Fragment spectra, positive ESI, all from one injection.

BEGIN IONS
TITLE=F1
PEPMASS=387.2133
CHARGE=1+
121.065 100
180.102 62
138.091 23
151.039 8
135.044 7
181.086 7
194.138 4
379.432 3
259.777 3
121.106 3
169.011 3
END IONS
Likely formula C18H27NO7 ([M+NH4]+, ion C18H31N2O7+). RT 2.5 min.
Peak assignments: m/z 121.065 C8H9O+ | m/z 135.044 C8H7O2+ | m/z 138.091 C8H12NO+ | m/z 151.039 C8H7O3+ | m/z 180.102 C10H14NO2+ | m/z 181.086 C10H13O3+

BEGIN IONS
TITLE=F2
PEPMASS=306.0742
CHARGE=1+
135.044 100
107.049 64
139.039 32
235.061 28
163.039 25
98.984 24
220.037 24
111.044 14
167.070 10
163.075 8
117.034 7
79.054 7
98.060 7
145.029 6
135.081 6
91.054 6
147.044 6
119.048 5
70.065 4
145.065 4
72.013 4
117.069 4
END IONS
By mass alone: 139.039 C7H7O3+, 111.044 C6H7O2+, 107.049 C7H7O+, 98.060 C5H8NO+, 91.054 C7H7+, 79.054 C6H7+. Tentative formulas, best first: C11H17NO7P+ (score 0.48, explains 100%); C12H17ClNO6+ (score 0.19, explains 100%). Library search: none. RT 2.6 min.

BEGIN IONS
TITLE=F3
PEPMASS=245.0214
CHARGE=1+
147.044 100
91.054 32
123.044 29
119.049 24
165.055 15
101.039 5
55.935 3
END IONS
Neutral losses: HPO3 to 165.055, H3PO4 to 147.044. Tentative formulas, best first: C9H10O6P+ (score 0.53, explains 86%); C10H10ClO5+ (score 0.40, explains 86%). If right, neutral C9H9O6P, [M+H]+. Assuming C9H10O6P+: fragments: 165.055 C9H9O3+, 147.044 C9H7O2+, 123.044 C7H7O2+, 119.049 C8H7O+, 101.039 C8H5+, 91.054 C7H7+. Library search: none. RT 2.6 min.

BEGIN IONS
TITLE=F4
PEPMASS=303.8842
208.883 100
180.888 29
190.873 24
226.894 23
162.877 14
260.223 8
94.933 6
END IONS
Likely inorganic or metal-containing ion. RT 2.6 min.

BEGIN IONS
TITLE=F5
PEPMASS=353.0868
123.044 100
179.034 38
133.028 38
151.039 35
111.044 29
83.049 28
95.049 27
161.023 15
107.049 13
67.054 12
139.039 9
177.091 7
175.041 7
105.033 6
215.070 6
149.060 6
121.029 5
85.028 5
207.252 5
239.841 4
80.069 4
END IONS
[M+H]+ of C16H16O9; a weak lead is Chlorogenoquinone (Not validated), O=C(C=CC1=CC(=O)C(=O)C=C1)OC1CC(O)(C(=O)O)CC(O)C1O or something close to it. RT 2.6 min.
Possible structures for C16H16O9 [M+H]+ (probability): Chlorogenoquinone (Not validated), O=C(C=CC1=CC(=O)C(=O)C=C1)OC1CC(O)(C(=O)O)CC(O)C1O 36% | other 64%
Peak assignments: m/z 67.054 C5H7+ | m/z 83.049 C5H7O+ | m/z 85.028 C4H5O2+ | m/z 95.049 C6H7O+ | m/z 105.033 C7H5O+ | m/z 107.049 C7H7O+ | m/z 111.044 C6H7O2+ | m/z 121.029 C7H5O2+ | m/z 123.044 C7H7O2+ | m/z 133.028 C8H5O2+ | m/z 139.039 C7H7O3+ | m/z 149.060 C9H9O2+ | m/z 151.039 C8H7O3+ | m/z 161.023 C9H5O3+ (C7H12O6 lost) | m/z 177.091 C11H13O2+ (C5H4O7 lost) | m/z 179.034 C9H7O4+ (C7H10O5 lost) | m/z 215.070 C13H11O3+ (C3H6O6 lost)

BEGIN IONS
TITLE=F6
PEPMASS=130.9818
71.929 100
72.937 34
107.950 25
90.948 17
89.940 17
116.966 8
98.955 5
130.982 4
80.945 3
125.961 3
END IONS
Likely inorganic or metal-containing ion. RT 2.7 min.

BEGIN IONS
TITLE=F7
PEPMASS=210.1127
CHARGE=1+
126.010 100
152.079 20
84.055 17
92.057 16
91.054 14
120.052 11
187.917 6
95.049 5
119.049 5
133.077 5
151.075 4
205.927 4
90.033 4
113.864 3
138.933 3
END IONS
Ion formula C11H16NO3+; adduct and structure open. Some main peaks are unassigned, so the spectrum may be mixed. RT 2.8 min.

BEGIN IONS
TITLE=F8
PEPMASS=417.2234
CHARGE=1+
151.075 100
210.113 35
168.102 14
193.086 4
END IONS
Tentative formulas, best first: C19H33N2O8+ (score 0.70, explains 93%). Assuming C19H33N2O8+: main product ions: 210.113 C11H16NO3+, 168.102 C9H14NO2+, 151.075 C9H11O2+. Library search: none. RT 2.8 min.

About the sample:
Organism: Piper
Acquired on: Orbitrap ID-X
Preparation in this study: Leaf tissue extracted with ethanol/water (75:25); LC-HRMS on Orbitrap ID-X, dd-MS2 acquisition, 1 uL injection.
Sample metadata: extract: ethanol/water 75:25; method: LC-HRMS Orbitrap ID-X, dd-MS2, 1 uL injection; material: leaf
Title: Piper Plants LC-HRMS Screening
MassIVE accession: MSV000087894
